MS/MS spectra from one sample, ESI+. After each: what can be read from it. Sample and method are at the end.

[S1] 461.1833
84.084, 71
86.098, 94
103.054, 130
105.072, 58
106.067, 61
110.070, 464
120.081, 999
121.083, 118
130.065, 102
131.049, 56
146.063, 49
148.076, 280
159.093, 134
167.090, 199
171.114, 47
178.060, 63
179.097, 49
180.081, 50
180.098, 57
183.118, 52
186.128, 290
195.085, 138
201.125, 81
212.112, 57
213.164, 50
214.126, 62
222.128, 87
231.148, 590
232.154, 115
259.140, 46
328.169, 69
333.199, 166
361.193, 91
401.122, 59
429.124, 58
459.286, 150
Small ions: 130.065 C9H8N+, 103.054 C8H7+. No confident formula. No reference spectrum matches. It comes off at 4.8 min.

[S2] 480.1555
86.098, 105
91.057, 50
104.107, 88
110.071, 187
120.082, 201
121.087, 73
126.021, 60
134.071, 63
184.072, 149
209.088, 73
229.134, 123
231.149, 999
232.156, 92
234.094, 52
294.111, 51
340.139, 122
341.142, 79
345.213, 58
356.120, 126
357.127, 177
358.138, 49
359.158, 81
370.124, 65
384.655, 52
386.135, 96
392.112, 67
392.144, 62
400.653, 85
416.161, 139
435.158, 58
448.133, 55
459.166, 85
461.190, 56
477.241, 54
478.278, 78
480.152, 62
Small ions: 134.071 C7H8N3+, 110.071 C5H8N3+, 104.107 C5H14NO+. No confident formula. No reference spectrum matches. It comes off at 4.8 min.

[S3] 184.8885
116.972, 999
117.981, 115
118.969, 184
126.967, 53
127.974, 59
Reads as inorganic or metal-containing ion. It comes off at 10.3 min.

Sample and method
Species: Mus musculus
Instrument: maXis
Preparation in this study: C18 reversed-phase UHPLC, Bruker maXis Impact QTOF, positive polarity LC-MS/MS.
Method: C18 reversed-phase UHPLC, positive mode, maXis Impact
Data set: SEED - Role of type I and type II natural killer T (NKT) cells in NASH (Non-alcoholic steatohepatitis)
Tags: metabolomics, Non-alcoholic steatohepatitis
